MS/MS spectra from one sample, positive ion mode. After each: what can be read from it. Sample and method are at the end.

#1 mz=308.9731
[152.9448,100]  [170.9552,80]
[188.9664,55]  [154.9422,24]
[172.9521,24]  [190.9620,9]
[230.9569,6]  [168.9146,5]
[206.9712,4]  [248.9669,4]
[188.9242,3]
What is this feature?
Reads as inorganic or metal-containing ion. Confidence 0.80. Observed at 0.3 min.

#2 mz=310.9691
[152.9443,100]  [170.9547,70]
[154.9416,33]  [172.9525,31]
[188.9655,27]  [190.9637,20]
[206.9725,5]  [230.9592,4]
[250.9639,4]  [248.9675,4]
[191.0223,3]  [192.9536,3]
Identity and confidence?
Reads as inorganic or metal-containing ion. Confidence 0.80. Observed at 0.4 min.

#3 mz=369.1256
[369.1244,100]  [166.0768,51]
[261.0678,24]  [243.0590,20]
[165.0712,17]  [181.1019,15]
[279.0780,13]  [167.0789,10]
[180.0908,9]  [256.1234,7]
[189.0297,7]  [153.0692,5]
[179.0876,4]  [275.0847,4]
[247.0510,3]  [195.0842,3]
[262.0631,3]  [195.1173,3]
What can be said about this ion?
Likely formula C21H21O4P ([M+H]+, ion C21H22O4P+). Likely class: Organic phosphoric acids and derivatives. Confidence 0.97. Observed at 3.6 min.
Annotated peaks: m/z 153.0692 C12H9+; m/z 166.0768 C13H10+•; m/z 181.1019 C14H13+ (C7H9O4P lost); m/z 195.1173 C15H15+ (C6H7O4P lost); m/z 247.0510 C13H12O3P+ (C8H10O lost); m/z 261.0678 C14H14O3P+ (C7H8O lost); m/z 279.0780 C14H16O4P+ (C7H6 lost); m/z 369.1244 C21H22O4P+ (precursor)
Chance of each structure for C21H21O4P [M+H]+: Tri-o-tolyl phosphate, Cc1ccccc1OP(=O)(Oc1ccccc1C)Oc1ccccc1C 0.21; Tris(4-methylphenyl) phosphate, Cc1ccc(OP(=O)(Oc2ccc(C)cc2)Oc2ccc(C)cc2)cc1 0.15; Tri-m-Tolyl Phosphate, Cc1cccc(OP(=O)(Oc2cccc(C)c2)Oc2cccc(C)c2)c1 0.11; Cc1ccc(OP(=O)(Oc2cccc(C)c2)Oc2cccc(C)c2)cc1 0.03; none of these 0.50

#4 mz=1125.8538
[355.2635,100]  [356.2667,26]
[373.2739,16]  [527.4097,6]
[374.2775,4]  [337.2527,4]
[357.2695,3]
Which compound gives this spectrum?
Ion formula probably C68H117O12+. This ion alone may not settle the call. Confidence 0.73. Observed at 4.6 min.
Annotated peaks: m/z 355.2635 C24H35O2+; m/z 373.2739 C24H37O3+

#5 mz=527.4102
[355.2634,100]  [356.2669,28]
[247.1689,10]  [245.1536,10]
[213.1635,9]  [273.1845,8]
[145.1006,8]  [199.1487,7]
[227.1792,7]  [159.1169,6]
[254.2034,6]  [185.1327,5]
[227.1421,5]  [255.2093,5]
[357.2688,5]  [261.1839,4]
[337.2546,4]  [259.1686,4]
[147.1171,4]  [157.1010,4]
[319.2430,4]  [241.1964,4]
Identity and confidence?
[M+H-2H2O]+ of C34H58O6; a weak lead is CCCCCCCCCC(=O)OC1CCC2(C)C(C1)CC(O)C1C2CC(O)C2(C)C(C(C)CCC(=O)O)CCC12 or something close to it. Likely class: Steroids and steroid derivatives. Confidence 0.50. Observed at 4.6 min.
Annotated peaks: m/z 145.1006 C11H13+; m/z 147.1171 C11H15+; m/z 159.1169 C12H15+; m/z 185.1327 C14H17+; m/z 199.1487 C15H19+; m/z 213.1635 C16H21+; m/z 227.1421 C16H19O+; m/z 227.1792 C17H23+; m/z 245.1536 C16H21O2+; m/z 247.1689 C16H23O2+; m/z 259.1686 C17H23O2+; m/z 261.1839 C17H25O2+; m/z 273.1845 C18H25O2+; m/z 355.2634 C24H35O2+ (C10H20O2 lost)
Chance of each structure: CCCCCCCCCC(=O)OC1CCC2(C)C(C1)CC(O)C1C2CC(O)C2(C)C(C(C)CCC(=O)O)CCC12 as [M+H-2H2O]+ 0.23; CC(C)=CCCC(C)=CCOC(=O)CCC(C)C1CCC2C3C(O)CC4CC(O)CCC4(C)C3CC(O)C12C as [M+H-H2O]+ 0.04; CCCCCC=CC=CCOC(=O)CCC(C)C1CCC2C3C(O)CC4CC(O)CCC4(C)C3CC(O)C12C as [M+H-H2O]+ (in silico) 0.03; none of these 0.70

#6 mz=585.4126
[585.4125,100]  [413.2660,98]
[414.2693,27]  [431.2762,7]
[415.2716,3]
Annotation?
Tentatively CCCCCCCCCC(=O)OC1CCC2(C)C(C1)CC(O)C1C2CC(O)C2(C)C(C(C)CCC(=O)O)CCC12 (C34H58O6, [M+Na]+). Confidence 0.60. Observed at 4.7 min.
Annotated peaks: m/z 413.2660 C24H38NaO4+ (C10H20O2 lost); m/z 431.2762 C24H40NaO5+ (C10H18O lost); m/z 585.4125 C34H58NaO6+ (precursor)
Chance of each structure for C34H58O6 [M+Na]+: CCCCCCCCCC(=O)OC1CCC2(C)C(C1)CC(O)C1C2CC(O)C2(C)C(C(C)CCC(=O)O)CCC12 0.60; none of these 0.40

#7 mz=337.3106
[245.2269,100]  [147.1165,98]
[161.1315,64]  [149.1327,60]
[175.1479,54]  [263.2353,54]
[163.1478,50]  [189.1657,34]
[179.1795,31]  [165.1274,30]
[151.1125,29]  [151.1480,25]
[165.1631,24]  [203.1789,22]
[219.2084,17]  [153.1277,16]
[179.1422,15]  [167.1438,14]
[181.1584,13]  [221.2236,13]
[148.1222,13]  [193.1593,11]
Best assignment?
Likely formula C22H40O2 ([M+H]+, ion C22H41O2+). Likely class: Fatty Acyls. Confidence 0.97. Observed at 5.0 min.
Annotated peaks: m/z 147.1165 C11H15+ (C11H26O2 lost); m/z 149.1327 C11H17+ (C11H24O2 lost); m/z 151.1125 C10H15O+ (C12H26O lost); m/z 151.1480 C11H19+ (C11H22O2 lost); m/z 153.1277 C10H17O+ (C12H24O lost); m/z 161.1315 C12H17+ (C10H24O2 lost); m/z 163.1478 C12H19+ (C10H22O2 lost); m/z 165.1274 C11H17O+ (C11H24O lost); m/z 165.1631 C12H21+ (C10H20O2 lost); m/z 167.1438 C11H19O+ (C11H22O lost); m/z 175.1479 C13H19+ (C9H22O2 lost); m/z 179.1422 C12H19O+ (C10H22O lost); m/z 179.1795 C13H23+ (C9H18O2 lost); m/z 181.1584 C12H21O+ (C10H20O lost); m/z 193.1593 C13H21O+ (C9H20O lost)

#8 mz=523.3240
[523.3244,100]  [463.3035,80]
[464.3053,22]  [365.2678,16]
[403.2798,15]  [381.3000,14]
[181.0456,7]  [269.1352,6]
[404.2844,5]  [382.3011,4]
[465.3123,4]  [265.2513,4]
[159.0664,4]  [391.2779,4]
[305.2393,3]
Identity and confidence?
[M+Na]+ of C27H48O8; a weak lead is 2,3-diacetyloxypropyl 12-acetyloxyoctadecanoate, CCCCCCC(CCCCCCCCCCC(=O)OCC(COC(C)=O)OC(C)=O)OC(C)=O or something close to it. Confidence 0.51. Observed at 5.1 min.
Annotated peaks: m/z 269.1352 C12H22NaO5+; m/z 365.2678 C22H37O4+ (C5H11NaO4 lost); m/z 381.3000 C23H41O4+ (C4H7NaO4 lost); m/z 463.3035 C25H44NaO6+ (C2H4O2 lost); m/z 523.3244 C27H48NaO8+ (precursor)
Chance of each structure for C27H48O8 [M+Na]+: 2,3-diacetyloxypropyl 12-acetyloxyoctadecanoate, CCCCCCC(CCCCCCCCCCC(=O)OCC(COC(C)=O)OC(C)=O)OC(C)=O 0.37; 1,3-diacetyloxypropan-2-yl 12-acetyloxyoctadecanoate, CCCCCCC(CCCCCCCCCCC(=O)OC(COC(C)=O)COC(C)=O)OC(C)=O 0.07; CCCCCCCC(CCCCCCCCCC(=O)OCC(COC(C)=O)OC(C)=O)OC(C)=O 0.06; 2,3-diacetyloxypropyl 3-acetyloxyoctadecanoate, CCCCCCCCCCCCCCCC(CC(=O)OCC(COC(C)=O)OC(C)=O)OC(C)=O 0.03; none of these 0.47

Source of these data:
MS platform: maXis
Preparation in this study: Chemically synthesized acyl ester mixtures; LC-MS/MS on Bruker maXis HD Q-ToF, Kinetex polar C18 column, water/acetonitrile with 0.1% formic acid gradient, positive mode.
Study design: Synthetic mixtures of acyl esters were made by esterification with fatty acids of different chain lengths and analysed by LC-MS/MS to create reference MS/MS spectra. These spectra support reverse metabolomics searches of public data. No biological comparison is designed.
Run details: run type: standard; method: LC-MS/MS, maXis Q-ToF, positive mode; material: synthetic acyl ester mixture with fatty acid C10:0
Study: Synthetic mixtures of acyl esters
MassIVE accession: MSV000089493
